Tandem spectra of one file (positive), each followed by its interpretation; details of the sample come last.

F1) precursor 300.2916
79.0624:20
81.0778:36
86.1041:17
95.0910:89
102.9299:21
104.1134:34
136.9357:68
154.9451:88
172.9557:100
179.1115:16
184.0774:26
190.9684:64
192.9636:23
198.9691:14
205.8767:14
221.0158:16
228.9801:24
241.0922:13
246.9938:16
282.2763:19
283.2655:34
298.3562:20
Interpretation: Ion formula probably C18H38NO2+. The call may need more than this one scan. Some main peaks are unassigned, so the spectrum may be mixed. tR 3.5 min.

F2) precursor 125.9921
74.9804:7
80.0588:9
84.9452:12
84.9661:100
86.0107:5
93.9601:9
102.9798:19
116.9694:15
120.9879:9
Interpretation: Reads as inorganic or metal-containing ion. This scan alone may not settle the call. tR 3.5 min.

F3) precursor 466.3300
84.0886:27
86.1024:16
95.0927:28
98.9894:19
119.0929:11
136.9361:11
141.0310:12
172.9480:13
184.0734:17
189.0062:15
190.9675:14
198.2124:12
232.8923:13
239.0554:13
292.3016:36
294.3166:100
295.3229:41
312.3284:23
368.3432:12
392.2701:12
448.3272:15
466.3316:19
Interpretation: Ion formula probably C23H49NO6P+. tR 3.5 min.

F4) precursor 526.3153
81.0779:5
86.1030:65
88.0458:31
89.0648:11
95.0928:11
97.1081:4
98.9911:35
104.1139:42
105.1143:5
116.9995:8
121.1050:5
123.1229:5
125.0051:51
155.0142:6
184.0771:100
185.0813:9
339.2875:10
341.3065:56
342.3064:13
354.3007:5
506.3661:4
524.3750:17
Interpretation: Ion formula probably C24H49NO9P+. Some main peaks are unassigned, so the spectrum may be mixed. tR 3.5 min.

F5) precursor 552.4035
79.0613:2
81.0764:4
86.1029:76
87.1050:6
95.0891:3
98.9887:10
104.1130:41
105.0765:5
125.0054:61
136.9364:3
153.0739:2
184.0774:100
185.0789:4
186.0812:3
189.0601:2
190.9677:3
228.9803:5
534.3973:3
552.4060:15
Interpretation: A weak lead: LPC 20:0 or its isomer PC O-20:0, C28H58NO7P, [M+H]+. Some main peaks are unassigned, so the spectrum may be mixed. tR 3.6 min.

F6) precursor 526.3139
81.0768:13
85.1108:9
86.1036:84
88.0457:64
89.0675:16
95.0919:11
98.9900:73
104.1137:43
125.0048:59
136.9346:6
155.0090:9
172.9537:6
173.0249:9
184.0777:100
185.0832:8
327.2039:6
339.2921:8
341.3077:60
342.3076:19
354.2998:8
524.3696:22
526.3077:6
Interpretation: Ion C24H49NO9P+, likely [M+H]+ of C24H48NO9P; structure open. Some main peaks are unassigned, so the spectrum may be mixed. tR 3.6 min.

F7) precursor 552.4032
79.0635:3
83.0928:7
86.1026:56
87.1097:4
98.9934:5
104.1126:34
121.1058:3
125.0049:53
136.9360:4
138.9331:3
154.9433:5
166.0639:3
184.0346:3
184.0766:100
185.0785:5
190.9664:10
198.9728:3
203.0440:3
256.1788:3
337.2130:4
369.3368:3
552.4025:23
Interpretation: A weak lead: LPC 20:0, C28H58NO7P, [M+H]+. Some main peaks are unassigned, so the spectrum may be mixed. tR 3.6 min.

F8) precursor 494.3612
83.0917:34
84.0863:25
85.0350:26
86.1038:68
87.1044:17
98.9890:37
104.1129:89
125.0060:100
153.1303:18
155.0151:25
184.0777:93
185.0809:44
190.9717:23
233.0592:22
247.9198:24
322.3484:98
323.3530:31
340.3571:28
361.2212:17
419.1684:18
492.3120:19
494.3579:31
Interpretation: The ion is C25H53NO6P+. This scan alone may not settle the call. Some main peaks are unassigned, so the spectrum may be mixed. tR 3.7 min.

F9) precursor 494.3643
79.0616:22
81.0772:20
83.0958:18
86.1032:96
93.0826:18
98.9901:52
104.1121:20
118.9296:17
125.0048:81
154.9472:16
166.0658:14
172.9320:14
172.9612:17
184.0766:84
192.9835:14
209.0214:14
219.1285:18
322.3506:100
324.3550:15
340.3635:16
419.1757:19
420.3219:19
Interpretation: Ion formula probably C25H53NO6P+. This scan alone may not settle the call. Some main peaks are unassigned, so the spectrum may be mixed. tR 3.7 min.

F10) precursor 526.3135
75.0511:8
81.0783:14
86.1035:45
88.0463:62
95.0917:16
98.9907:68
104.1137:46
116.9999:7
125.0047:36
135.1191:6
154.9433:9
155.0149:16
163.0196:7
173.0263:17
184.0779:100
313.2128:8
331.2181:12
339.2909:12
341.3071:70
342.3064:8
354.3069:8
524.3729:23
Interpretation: A weak lead: LPS 18:0, C24H48NO9P, [M+H]+. Some main peaks are unassigned, so the spectrum may be mixed. tR 3.7 min.

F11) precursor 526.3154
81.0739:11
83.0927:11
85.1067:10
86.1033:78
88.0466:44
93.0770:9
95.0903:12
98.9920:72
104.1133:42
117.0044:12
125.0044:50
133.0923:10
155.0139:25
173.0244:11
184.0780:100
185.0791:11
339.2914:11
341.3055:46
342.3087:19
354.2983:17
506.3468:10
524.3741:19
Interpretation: A weak lead: PC 16:0;O, C24H48NO9P, [M+H]+. Some main peaks are unassigned, so the spectrum may be mixed. tR 3.8 min.

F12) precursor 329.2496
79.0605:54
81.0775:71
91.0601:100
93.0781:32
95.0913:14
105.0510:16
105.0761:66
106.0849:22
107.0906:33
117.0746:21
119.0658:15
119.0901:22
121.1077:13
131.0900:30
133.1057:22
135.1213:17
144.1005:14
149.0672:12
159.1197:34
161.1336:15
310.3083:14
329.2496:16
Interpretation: Unknown. tR 3.8 min.

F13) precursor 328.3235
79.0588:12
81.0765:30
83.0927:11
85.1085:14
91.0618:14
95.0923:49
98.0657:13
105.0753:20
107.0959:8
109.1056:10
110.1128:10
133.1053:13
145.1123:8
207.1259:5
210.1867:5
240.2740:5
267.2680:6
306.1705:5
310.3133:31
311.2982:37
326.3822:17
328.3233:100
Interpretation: Ion formula probably C20H42NO2+. Some main peaks are unassigned, so the spectrum may be mixed. tR 3.9 min.

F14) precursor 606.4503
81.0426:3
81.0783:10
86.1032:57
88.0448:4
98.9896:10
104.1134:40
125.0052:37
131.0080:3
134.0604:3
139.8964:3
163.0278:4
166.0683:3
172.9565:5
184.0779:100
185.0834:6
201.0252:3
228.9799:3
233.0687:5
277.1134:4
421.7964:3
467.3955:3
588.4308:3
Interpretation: Ion C32H65NO7P+, likely [M+H]+ of C32H64NO7P; structure open. Some main peaks are unassigned, so the spectrum may be mixed. tR 4.0 min.

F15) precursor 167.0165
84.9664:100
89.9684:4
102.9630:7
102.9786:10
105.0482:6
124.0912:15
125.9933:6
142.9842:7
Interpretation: Reads as inorganic or metal-containing ion. This scan alone may not settle the call. tR 4.0 min.

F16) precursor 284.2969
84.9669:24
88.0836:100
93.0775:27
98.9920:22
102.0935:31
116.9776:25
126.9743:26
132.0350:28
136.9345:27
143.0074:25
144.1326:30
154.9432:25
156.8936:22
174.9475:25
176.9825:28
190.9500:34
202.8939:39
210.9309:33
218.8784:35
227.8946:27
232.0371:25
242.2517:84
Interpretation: Mass differences fit C3H6 to 242.2517. tR 4.1 min.

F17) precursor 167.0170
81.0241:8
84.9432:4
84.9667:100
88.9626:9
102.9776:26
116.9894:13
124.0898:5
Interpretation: Reads as inorganic or metal-containing ion. This scan alone may not settle the call. tR 4.1 min.

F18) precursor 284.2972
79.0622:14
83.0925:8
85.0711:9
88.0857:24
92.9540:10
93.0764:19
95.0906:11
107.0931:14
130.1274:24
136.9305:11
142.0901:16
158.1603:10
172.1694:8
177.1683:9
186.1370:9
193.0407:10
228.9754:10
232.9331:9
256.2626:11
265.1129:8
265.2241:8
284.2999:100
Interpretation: Not annotated. tR 4.1 min.

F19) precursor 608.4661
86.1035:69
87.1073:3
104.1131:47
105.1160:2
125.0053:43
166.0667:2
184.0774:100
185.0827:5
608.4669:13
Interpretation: Ion C32H67NO7P+, likely [M+H]+ of C32H66NO7P; structure open. Some main peaks are unassigned, so the spectrum may be mixed. tR 4.4 min.

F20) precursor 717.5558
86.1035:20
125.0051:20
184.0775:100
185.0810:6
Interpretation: Ion formula probably C39H78N2O7P+. tR 4.4 min.
Assigned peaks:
  184.0775: C12H10NO+

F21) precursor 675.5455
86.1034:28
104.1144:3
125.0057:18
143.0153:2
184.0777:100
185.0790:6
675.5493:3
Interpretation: Likely the lipid SM 32:1;O2 (C37H75N2O6P, [M+H]+). This scan alone may not settle the call. tR 4.4 min.
Assigned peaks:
  184.0777: C12H10NO+
  675.5493: precursor

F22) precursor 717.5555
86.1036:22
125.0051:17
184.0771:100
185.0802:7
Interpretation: Ion formula probably C39H78N2O7P+. tR 4.5 min.
Assigned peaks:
  184.0771: C12H10NO+

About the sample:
Source: Mus musculus
Acquired on: impact
Extract: organic (dichloromethane:methanol 3:1)
Time: 8 weeks post-infection
Treatment: Leishmania major infection
Material: ear tissue, lesion-adjacent edge or matched edge
Project: Leishmania major ear infection Apr 2017
Accession: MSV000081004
